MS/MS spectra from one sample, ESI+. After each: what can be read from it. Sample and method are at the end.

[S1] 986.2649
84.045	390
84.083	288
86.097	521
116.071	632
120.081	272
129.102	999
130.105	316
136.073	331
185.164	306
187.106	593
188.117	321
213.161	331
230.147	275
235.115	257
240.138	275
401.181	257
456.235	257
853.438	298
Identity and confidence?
By mass alone: 129.102 C6H13N2O+, 120.081 C8H10N+, 116.071 C5H10NO2+, 86.097 C5H12N+, 84.045 C4H6NO+. No confident formula. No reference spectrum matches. Retention time: 6.3 min.

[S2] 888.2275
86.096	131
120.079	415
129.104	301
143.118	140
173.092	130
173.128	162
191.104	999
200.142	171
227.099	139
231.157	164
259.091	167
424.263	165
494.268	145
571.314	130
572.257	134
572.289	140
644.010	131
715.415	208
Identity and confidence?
By mass alone: 143.118 C7H15N2O+, 86.096 C5H12N+. No confident formula. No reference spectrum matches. Retention time: 6.0 min.

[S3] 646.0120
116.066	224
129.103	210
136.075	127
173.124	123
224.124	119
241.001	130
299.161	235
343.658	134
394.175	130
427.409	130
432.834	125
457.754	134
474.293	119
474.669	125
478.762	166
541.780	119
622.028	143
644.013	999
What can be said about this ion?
By mass alone: 129.103 C6H13N2O+. No confident formula. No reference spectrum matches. Retention time: 3.5 min.

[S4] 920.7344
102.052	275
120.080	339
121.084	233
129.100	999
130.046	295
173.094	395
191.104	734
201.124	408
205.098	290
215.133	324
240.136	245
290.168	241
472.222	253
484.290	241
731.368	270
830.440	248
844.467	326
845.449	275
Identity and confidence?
By mass alone: 120.080 C8H10N+. No confident formula. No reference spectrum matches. Retention time: 5.3 min.

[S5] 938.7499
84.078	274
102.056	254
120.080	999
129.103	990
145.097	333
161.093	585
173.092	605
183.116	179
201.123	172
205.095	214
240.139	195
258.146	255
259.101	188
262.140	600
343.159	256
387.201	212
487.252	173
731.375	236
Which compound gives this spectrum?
By mass alone: 145.097 C6H13N2O2+, 129.103 C6H13N2O+, 120.080 C8H10N+, 102.056 C4H8NO2+. No confident formula. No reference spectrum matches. Retention time: 7.1 min.

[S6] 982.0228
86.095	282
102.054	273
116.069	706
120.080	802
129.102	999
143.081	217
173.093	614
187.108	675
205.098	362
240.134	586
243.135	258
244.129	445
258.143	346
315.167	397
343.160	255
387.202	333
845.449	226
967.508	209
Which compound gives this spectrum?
By mass alone: 143.081 C6H11N2O2+, 120.080 C8H10N+, 102.054 C4H8NO2+. No confident formula. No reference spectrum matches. Retention time: 6.2 min.

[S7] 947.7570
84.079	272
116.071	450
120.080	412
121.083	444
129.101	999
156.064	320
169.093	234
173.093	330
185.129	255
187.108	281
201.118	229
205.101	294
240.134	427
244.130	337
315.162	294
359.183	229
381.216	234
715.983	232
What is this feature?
By mass alone: 116.071 C5H10NO2+. No confident formula. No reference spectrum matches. Retention time: 5.5 min.

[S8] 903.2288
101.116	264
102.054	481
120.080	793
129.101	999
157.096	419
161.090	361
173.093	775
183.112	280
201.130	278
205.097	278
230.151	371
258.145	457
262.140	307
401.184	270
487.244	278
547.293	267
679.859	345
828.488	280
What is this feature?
By mass alone: 120.080 C8H10N+. No confident formula. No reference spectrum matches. Retention time: 6.9 min.

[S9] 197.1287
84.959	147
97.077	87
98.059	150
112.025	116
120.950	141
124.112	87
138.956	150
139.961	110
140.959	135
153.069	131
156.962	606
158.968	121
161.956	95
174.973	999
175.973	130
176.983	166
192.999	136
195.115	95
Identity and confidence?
By mass alone: 124.112 C8H14N+, 97.077 C5H9N2+. No confident formula. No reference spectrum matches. Retention time: 3.3 min.

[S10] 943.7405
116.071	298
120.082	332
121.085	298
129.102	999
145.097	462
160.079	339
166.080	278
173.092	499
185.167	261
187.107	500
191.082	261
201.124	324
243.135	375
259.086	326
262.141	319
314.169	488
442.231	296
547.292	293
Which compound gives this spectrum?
By mass alone: 121.085 C5H13O3+, 120.082 C8H10N+, 116.071 C5H10NO2+. No confident formula. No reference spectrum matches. Retention time: 6.3 min.

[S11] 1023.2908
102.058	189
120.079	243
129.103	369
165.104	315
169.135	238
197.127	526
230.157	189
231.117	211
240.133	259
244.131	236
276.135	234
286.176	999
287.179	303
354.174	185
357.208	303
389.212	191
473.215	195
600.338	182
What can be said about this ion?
By mass alone: 129.103 C6H13N2O+. No confident formula. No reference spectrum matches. Retention time: 6.5 min.

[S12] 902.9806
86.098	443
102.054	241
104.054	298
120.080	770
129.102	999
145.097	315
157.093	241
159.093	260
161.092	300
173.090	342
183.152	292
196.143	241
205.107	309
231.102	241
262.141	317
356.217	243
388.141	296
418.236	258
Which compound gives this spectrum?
By mass alone: 120.080 C8H10N+, 102.054 C4H8NO2+. No confident formula. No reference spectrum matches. Retention time: 5.8 min.

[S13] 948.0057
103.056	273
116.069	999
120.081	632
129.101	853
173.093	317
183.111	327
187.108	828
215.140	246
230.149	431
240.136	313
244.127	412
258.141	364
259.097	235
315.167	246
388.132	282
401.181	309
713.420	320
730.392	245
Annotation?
By mass alone: 120.081 C8H10N+. No confident formula. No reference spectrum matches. Retention time: 6.0 min.

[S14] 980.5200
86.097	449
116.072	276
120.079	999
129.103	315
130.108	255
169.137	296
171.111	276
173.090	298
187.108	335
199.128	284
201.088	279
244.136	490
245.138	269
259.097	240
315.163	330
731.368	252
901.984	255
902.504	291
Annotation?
By mass alone: 129.103 C6H13N2O+. No confident formula. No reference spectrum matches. Retention time: 5.2 min.

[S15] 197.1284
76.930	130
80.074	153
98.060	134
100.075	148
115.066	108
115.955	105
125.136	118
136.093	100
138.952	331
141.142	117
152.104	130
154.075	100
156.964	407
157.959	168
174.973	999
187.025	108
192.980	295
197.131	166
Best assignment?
Best ion formula, uncertain: C10H17N2O2+. Some main peaks are unassigned, so the spectrum may be mixed. Retention time: 6.0 min.

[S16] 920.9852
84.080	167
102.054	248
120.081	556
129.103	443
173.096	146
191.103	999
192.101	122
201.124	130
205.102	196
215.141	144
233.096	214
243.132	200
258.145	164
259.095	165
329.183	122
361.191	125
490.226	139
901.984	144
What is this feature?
By mass alone: 129.103 C6H13N2O+, 120.081 C8H10N+, 102.054 C4H8NO2+, 84.080 C5H10N+. No confident formula. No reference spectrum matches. Retention time: 5.6 min.

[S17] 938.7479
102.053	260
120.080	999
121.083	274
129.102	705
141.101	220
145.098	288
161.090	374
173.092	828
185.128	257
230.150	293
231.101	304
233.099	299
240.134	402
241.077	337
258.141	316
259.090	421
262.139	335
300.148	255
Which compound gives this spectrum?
By mass alone: 120.080 C8H10N+. No confident formula. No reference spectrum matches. Retention time: 5.5 min.

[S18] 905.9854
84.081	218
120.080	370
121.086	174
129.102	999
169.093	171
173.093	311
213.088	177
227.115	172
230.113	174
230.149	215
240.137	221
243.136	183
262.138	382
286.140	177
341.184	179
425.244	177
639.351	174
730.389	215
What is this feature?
By mass alone: 121.086 C5H13O3+, 84.081 C5H10N+. No confident formula. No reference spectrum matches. Retention time: 5.6 min.

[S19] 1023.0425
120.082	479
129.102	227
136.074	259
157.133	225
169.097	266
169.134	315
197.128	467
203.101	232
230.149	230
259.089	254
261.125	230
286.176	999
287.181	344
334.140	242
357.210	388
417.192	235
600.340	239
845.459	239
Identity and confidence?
By mass alone: 169.134 C9H17N2O+. No confident formula. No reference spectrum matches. Retention time: 5.8 min.

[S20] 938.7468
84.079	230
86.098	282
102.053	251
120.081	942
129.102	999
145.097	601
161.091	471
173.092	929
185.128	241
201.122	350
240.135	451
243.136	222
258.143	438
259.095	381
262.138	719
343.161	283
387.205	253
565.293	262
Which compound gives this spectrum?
By mass alone: 173.092 C7H13N2O3+, 120.081 C8H10N+. No confident formula. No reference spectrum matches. Retention time: 6.6 min.

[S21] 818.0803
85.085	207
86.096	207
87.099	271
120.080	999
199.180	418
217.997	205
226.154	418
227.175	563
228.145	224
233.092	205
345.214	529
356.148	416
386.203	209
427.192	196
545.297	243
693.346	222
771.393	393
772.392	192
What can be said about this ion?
By mass alone: 86.096 C5H12N+. No confident formula. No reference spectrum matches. Retention time: 4.0 min.

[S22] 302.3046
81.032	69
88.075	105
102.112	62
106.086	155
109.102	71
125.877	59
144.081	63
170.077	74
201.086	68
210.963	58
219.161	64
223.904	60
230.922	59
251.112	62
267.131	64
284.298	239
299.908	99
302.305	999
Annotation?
Best ion formula, uncertain: C18H40NO2+. Retention time: 5.9 min.

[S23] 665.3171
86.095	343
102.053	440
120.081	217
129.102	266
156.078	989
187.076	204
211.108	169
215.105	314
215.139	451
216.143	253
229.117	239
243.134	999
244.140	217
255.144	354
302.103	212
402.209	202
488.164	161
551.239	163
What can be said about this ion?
By mass alone: 120.081 C8H10N+. No confident formula. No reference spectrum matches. Retention time: 3.4 min.

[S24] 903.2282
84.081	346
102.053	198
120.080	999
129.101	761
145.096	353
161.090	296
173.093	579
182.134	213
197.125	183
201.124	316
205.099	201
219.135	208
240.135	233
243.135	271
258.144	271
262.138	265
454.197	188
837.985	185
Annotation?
By mass alone: 120.080 C8H10N+, 84.081 C5H10N+. No confident formula. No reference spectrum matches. Retention time: 6.3 min.

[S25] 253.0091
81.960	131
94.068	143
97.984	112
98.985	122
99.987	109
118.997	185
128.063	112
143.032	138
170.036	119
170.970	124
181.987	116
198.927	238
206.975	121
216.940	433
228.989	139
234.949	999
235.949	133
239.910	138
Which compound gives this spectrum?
Reads as inorganic or metal-containing ion. (p = 0.65). Retention time: 3.2 min.

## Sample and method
Acquired on: maXis
Method: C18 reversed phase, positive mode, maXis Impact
Run type: blank
Study: Metabolome vs Metagenome Project
